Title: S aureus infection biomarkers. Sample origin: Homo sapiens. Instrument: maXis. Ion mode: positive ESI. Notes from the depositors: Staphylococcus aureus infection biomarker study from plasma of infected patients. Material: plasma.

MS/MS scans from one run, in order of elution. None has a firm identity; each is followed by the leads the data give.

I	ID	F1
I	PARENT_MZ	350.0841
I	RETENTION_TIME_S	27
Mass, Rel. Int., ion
130.0387, 4, 
174.0507, 100, C8H9NNaO2+
175.0561, 10, 
199.0226, 11, C8H7O6+
350.0837, 40, C14H17NNaO8+ (precursor)
Result: [M+Na]+ of C14H17NO8; probably Acetaminophen glucuronide, CC(=O)Nc1ccc(OC2OC(C(=O)O)C(O)C(O)C2O)cc1 or a near isomer. Likely class: Organooxygen compounds. Estimated probability 0.89.
Chance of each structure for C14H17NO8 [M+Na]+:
- 89% Acetaminophen glucuronide, CC(=O)Nc1ccc(OC2OC(C(=O)O)C(O)C(O)C2O)cc1
- 11% something else

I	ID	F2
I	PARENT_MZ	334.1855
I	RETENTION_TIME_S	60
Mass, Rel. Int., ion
95.0897, 9, 
99.0446, 8, C5H7O2+
137.0960, 21, C9H13O+
138.1288, 16, 
154.1216, 35, C9H16NO+
166.1215, 100, C10H16NO+
196.1357, 33, 
250.1502, 12, 
262.1445, 40, 
263.1503, 13, 
280.1546, 16, C15H22NO4+
298.1630, 16, C15H24NO5+
316.1744, 67, C15H26NO6+
317.1830, 19, 
Result: Likely formula C15H27NO7 ([M+H]+, ion C15H28NO7+). Estimated probability 0.88.

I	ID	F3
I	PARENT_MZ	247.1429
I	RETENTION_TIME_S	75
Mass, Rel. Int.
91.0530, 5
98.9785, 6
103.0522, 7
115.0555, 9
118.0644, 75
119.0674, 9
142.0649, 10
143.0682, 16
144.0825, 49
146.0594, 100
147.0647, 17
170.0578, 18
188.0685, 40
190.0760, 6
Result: Precursor loses C3H9N to 188.0685. Low-mass fragments fit 142.0649 C10H8N+, 118.0644 C8H8N+.

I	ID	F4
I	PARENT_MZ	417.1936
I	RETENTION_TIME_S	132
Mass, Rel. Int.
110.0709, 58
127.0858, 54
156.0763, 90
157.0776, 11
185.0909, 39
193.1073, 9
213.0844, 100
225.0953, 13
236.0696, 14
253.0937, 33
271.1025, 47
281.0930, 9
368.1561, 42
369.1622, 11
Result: Unassigned.

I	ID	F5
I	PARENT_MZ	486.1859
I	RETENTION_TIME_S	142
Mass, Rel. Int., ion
186.0915, 27, C12H12NO+
187.0903, 5, 
200.1067, 22, C13H14NO+
201.1097, 5, 
228.1020, 25, C14H14NO2+
310.1548, 100, C18H20N3O2+
311.1555, 20, 
404.1324, 5, C20H22NO8+
486.1885, 32, C24H28N3O8+ (precursor)
Result: [M+H]+ of C24H27N3O8; a weak lead is Cc1nccn1CC1CCc2c(c3cccc(OC4OC(C(=O)O)C(O)C(O)C4O)c3n2C)C1=O or something close to it. Likely class: Indoles and derivatives. Estimated probability 0.61.
Chance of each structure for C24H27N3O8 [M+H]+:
- 61% Cc1nccn1CC1CCc2c(c3cccc(OC4OC(C(=O)O)C(O)C(O)C4O)c3n2C)C1=O
- 39% something else

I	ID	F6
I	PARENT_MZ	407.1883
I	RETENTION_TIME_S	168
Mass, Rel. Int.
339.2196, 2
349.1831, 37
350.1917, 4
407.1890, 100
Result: Ion formula probably C16H32NaO10+. Estimated probability 0.78.

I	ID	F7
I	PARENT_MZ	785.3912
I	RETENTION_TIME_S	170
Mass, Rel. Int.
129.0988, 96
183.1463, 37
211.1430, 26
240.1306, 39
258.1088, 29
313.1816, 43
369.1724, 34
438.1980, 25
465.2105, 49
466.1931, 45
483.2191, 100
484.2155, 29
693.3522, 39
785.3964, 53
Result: Unknown.

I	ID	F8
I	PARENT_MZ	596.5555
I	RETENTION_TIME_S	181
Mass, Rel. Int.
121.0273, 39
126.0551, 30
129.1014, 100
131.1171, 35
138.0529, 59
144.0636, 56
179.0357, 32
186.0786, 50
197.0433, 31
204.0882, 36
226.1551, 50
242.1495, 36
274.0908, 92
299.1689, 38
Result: Low-mass fragments fit 126.0551 C6H8NO2+.

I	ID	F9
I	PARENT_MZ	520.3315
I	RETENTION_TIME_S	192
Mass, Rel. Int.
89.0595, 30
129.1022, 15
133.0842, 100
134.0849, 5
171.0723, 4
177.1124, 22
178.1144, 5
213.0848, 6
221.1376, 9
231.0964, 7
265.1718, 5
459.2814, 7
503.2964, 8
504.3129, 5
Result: Ion formula C22H50NO12+; adduct and structure open. A better scan would help confirm this. Much of the strong signal is not assigned to this ion.

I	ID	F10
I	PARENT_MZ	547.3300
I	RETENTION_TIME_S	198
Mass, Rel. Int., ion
87.0448, 12, 
89.0601, 63, C4H9O2+ (*CCOCCO)
129.1047, 7, 
132.0701, 6, 
133.0857, 100, C6H13O3+ (*CCOCCOCCO)
134.0908, 20, 
177.1122, 53, C8H17O4+ (*CCOCCOCCOCCO)
213.0935, 6, 
214.0887, 9, 
221.1387, 8, C10H21O5+ (*CCOCCOCCOCCOCCO)
227.0959, 6, 
251.0556, 8, C12H11O6+
292.0638, 8, 
333.1288, 6, 
Result: [M+H]+ of C24H50O13, probably dodecaethylene glycol, OCCOCCOCCOCCOCCOCCOCCOCCOCCOCCOCCOCCO. Likely class: Organooxygen compounds. Estimated probability 0.74.
Chance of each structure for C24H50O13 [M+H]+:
- 74% dodecaethylene glycol, OCCOCCOCCOCCOCCOCCOCCOCCOCCOCCOCCOCCO
- 3% OCCOCCOCCOCCOCCOCCCCOCCOCCOCCOCCOCCOO
- 23% something else

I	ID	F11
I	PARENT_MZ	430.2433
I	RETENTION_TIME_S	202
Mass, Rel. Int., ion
102.0906, 8, C5H12NO+
115.0367, 7, 
123.1162, 7, C9H15+
159.0641, 23, C7H11O4+ (*CCOC(=O)CCC(=O)OC)
216.1224, 100, C10H18NO4+
217.1255, 16, 
242.1383, 4, C12H20NO4+
Result: [M+H]+ of C21H35NO8, probably COC(=O)CCC(=O)OCCN1C(C)(C)CC(OC(=O)CCC(=O)OC)CC1(C)C. Likely class: Carboxylic acids and derivatives. Estimated probability 0.78.
Chance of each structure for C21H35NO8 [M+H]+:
- 78% COC(=O)CCC(=O)OCCN1C(C)(C)CC(OC(=O)CCC(=O)OC)CC1(C)C
- 22% something else

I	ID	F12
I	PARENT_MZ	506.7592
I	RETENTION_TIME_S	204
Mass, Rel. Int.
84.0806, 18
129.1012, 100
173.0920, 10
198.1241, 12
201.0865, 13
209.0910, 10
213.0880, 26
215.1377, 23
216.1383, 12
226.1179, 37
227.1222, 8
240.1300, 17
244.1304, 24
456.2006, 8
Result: Low-mass fragments fit 84.0806 C5H10N+.

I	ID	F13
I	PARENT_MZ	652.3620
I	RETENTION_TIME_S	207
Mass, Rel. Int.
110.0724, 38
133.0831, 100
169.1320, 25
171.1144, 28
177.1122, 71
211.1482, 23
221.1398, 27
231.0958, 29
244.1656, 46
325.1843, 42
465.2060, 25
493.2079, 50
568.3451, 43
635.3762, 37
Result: No confident match or formula.

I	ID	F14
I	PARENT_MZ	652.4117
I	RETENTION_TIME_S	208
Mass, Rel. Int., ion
87.0444, 7, C4H7O2+
89.0580, 32, 
131.0701, 10, C6H11O3+
133.0857, 100, C6H13O3+ (*CCOCCOCCO)
134.0912, 8, 
143.1171, 6, 
177.1114, 53, C8H17O4+ (*CCOCCOCCOCCO)
178.1141, 7, 
221.1364, 13, C10H21O5+ (*CCOCCOCCOCCOCCO)
265.1645, 6, C12H25O6+ (*CCOCCOCCOCCOCCOCCO)
309.1942, 4, 
635.3839, 18, C28H59O15+
636.3946, 6, 
652.4084, 6, C28H62NO15+ (precursor)
Result: [M+NH4]+ of C28H58O15, probably HO-PEG14-OH, OCCOCCOCCOCCOCCOCCOCCOCCOCCOCCOCCOCCOCCOCCO. Likely class: Organooxygen compounds. Estimated probability 0.84.
Chance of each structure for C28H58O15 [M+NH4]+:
- 84% HO-PEG14-OH, OCCOCCOCCOCCOCCOCCOCCOCCOCCOCCOCCOCCOCCOCCO
- 16% something else

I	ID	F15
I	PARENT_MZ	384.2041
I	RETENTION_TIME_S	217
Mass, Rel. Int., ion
133.0856, 30, 
134.0878, 32, 
137.0080, 41, 
207.0546, 100, C13H7N2O+
233.0695, 76, C15H9N2O+
251.0870, 71, 
277.0988, 76, 
287.1475, 31, 
381.6898, 40, 
384.2061, 40, C23H27N3NaO+ (precursor)
Result: Ion formula probably C23H27N3NaO+. Another ion of the same compound would help confirm this. Estimated probability 0.74.

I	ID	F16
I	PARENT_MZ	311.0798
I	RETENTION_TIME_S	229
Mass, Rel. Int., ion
92.0487, 10, C6H6N+ (*c1ccc(N)cc1)
108.0437, 42, C6H6NO+
127.0500, 5, C5H7N2O2+
141.0519, 7, 
154.0603, 14, C6H8N3O2+ (*Nc1cc(OC)nc(OC)n1)
155.0683, 5, 
156.0105, 28, C6H6NO2S+ (*S(=O)(=O)c1ccc(N)cc1)
156.0761, 100, C6H10N3O2+ (*Nc1cc(OC)nc(OC)n1)
157.0786, 8, 
173.0574, 13, C9H7N3O+•
218.0230, 9, C6H8N3O4S+ (*S(=O)(=O)Nc1cc(OC)nc(OC)n1)
230.0784, 5, 
245.1030, 12, C12H13N4O2+
311.0796, 10, C12H15N4O4S+ (precursor)
Result: [M+H]+ of C12H14N4O4S, probably Sulfadimethoxine, COc1cc(NS(=O)(=O)c2ccc(N)cc2)nc(OC)n1. Likely class: Benzene and substituted derivatives. Estimated probability 0.79.
Chance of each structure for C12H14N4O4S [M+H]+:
- 79% Sulfadimethoxine, COc1cc(NS(=O)(=O)c2ccc(N)cc2)nc(OC)n1
- 9% sulphamoprine, COc1cc(OC)nc(NS(=O)(=O)c2ccc(N)cc2)n1
- 5% Sulfadoxine, COc1ncnc(NS(=O)(=O)c2ccc(N)cc2)c1OC
- 7% something else

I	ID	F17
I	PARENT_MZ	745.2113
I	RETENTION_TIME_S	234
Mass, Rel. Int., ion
141.1035, 4, 
171.0594, 5, 
190.0825, 14, 
217.0033, 4, C8H6N2NaO2S+
218.0083, 8, 
384.1013, 100, 
385.1079, 16, 
386.1075, 5, 
464.0534, 4, 
639.0932, 4, 
Result: [2M+Na]+ of C17H19N3O4S; best candidate, uncertain: Omeprazole sulfone, COc1ccc2nc(S(=O)(=O)Cc3ncc(C)c(OC)c3C)[nH]c2c1. Another ion of the same compound would help confirm this. Estimated probability 0.58.

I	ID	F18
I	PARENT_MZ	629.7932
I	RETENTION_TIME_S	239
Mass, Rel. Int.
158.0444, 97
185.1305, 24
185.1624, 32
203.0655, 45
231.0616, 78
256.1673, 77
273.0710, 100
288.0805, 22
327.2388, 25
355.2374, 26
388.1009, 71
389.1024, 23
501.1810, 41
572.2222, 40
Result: No confident match or formula.

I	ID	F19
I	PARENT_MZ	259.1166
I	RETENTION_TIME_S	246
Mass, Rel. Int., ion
83.0463, 4, 
97.0278, 14, C5H5O2+
111.0429, 9, C6H7O2+
125.0229, 100, C6H5O3+
126.0251, 9, 
139.0394, 8, C7H7O3+
157.0506, 5, 
167.0364, 10, 
Result: Likely formula C12H18O6 ([M+H]+, ion C12H19O6+). Estimated probability 0.86.

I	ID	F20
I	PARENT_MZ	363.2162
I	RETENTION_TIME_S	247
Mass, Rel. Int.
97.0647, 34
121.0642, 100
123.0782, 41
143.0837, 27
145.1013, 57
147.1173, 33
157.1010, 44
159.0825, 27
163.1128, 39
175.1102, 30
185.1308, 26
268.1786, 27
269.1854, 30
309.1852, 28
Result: Ion formula C21H31O5+; adduct and structure open. A better scan would help confirm this.

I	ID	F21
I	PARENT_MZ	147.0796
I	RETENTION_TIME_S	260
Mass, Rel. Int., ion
91.0536, 73, C7H7+
92.0554, 7, 
103.0529, 7, C8H7+
115.0534, 21, C9H7+
117.0641, 5, 
127.0555, 16, 
128.0615, 100, C10H8+•
129.0679, 42, 
147.0783, 7, C10H11O+ (precursor)
Result: Ion formula probably C10H11O+. Estimated probability 0.85.

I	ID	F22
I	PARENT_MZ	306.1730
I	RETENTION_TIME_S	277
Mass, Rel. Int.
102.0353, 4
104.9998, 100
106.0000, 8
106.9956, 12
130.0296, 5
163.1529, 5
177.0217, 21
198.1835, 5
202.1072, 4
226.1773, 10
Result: Candidate ion formulas, none certain: C14H28NO4S+ (49% of fragment height).

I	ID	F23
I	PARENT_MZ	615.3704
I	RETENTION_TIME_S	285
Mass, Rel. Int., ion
147.1146, 8, 
175.1445, 9, 
227.1805, 9, 
229.1928, 10, C17H25+
239.1774, 9, C18H23+
253.1971, 11, 
281.2276, 10, 
349.2896, 12, 
367.2986, 17, 
385.3099, 100, C26H41O2+
386.3137, 28, 
387.3035, 7, C29H39+
403.3187, 11, C26H43O3+
404.3223, 10, 
Result: Likely formula C32H54O11 ([M+H]+, ion C32H55O11+). Likely class: Steroids and steroid derivatives. Estimated probability 0.90.

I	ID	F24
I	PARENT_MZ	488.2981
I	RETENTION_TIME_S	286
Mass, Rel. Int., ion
169.0622, 4, C10H10NaO+
229.0902, 10, 
413.2628, 10, C24H38NaO4+
452.2797, 3, 
470.2887, 17, C26H41NNaO5+
488.2969, 100, C26H43NNaO6+ (precursor)
Result: [M+Na]+ of C26H43NO6; probably glycocholic acid, CC(CCC(=O)NCC(=O)O)C1CCC2C3C(O)CC4CC(O)CCC4(C)C3CC(O)C12C or a near isomer. Likely class: Steroids and steroid derivatives. Estimated probability 0.78.
Chance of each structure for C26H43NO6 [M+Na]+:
- 11% CC(CCC(=O)NCC(=O)O)C1CCC2C3CC(O)C4CC(O)CCC4(C)C3CC(O)C12C
- 6% CC(CCC(=O)NCC(=O)O)C1CCC2C3(O)CCC4CC(O)CCC4(C)C3CC(O)C12C
- 6% glycocholic acid, CC(CCC(=O)NCC(=O)O)C1CCC2C3C(O)CC4CC(O)CCC4(C)C3CC(O)C12C
- 6% glycohyocholic acid, CC(CCC(=O)NCC(=O)O)C1CCC2C3C(O)C(O)C4CC(O)CCC4(C)C3CCC12C
- 71% something else

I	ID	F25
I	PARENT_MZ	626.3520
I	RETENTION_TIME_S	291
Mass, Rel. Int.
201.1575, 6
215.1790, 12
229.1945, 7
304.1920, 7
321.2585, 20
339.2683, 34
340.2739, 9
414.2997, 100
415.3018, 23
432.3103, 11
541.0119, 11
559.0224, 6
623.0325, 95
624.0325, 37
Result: Likely formula C32H51NO11 ([M+H]+, ion C32H52NO11+).

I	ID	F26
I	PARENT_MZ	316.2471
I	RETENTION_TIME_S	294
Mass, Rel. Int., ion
85.0277, 100, C4H5O2+
95.0849, 7, C7H11+
97.0660, 5, 
144.1000, 52, 
145.1041, 7, 
155.1436, 14, 
162.1172, 8, 
169.0995, 5, C13H13+
177.0322, 9, 
201.0465, 6, 
207.0982, 5, 
215.0551, 5, 
257.1691, 23, 
316.2459, 23, C17H34NO4+ (precursor)
Result: Ion formula C17H34NO4+; adduct and structure open. Likely class: Fatty Acyls. A better scan would help confirm this. Estimated probability 0.97.

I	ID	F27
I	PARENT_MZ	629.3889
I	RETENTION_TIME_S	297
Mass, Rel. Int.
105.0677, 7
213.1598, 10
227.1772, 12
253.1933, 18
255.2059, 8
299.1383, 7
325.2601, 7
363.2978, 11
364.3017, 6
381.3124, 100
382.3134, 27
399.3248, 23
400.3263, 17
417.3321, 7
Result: Ion formula C33H57O11+; adduct and structure open. A better scan would help confirm this. Much of the strong signal is not assigned to this ion.

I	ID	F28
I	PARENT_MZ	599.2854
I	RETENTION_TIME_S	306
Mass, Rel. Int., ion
227.1180, 10, C14H15N2O+
243.1125, 10, C14H15N2O2+
267.1135, 13, 
282.1146, 10, C20H14N2+•
285.1223, 45, C16H17N2O3+
299.1387, 100, C17H19N2O3+
300.1439, 35, 
301.1158, 10, C16H17N2O4+
301.1570, 34, C22H21O+
302.1577, 15, 
313.1545, 84, C18H21N2O3+
314.1581, 15, 
582.2523, 33, 
599.2936, 25, 
Result: [M+H]+ of C34H38N4O6; a weak lead is C=CC1=C(C)C(=Cc2[nH]c(Cc3[nH]c(C=C4NC(=O)C(C)=C4C=C)c(C)c3CCC(=O)O)c(CCC(=O)OC)c2C)NC1=O or something close to it. Likely class: Tetrapyrroles and derivatives. Estimated probability 0.51.
Chance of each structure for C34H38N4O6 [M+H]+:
- 10% C=CC1=C(C)C(=Cc2[nH]c(Cc3[nH]c(C=C4NC(=O)C(C)=C4C=C)c(C)c3CCC(=O)O)c(CCC(=O)OC)c2C)NC1=O
- 4% C=CC1=C(C)C(=O)NC1=Cc1[nH]c(Cc2[nH]c(C=C3NC(=O)C(C)=C3C=C)c(C)c2CCC(=O)OC)c(CCC(=O)O)c1C
- 86% something else

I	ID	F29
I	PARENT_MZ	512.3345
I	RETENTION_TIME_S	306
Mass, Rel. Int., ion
104.1065, 29, C5H14NO+
124.9992, 6, C2H6O4P+
184.0735, 100, C5H15NO4P+
185.0749, 11, 
494.3249, 10, C24H49NO7P+
512.3313, 16, C24H51NO8P+ (precursor)
Result: A weak lead: LPC 16:0;O, C24H50NO8P, [M+H]+. Estimated probability 0.98.
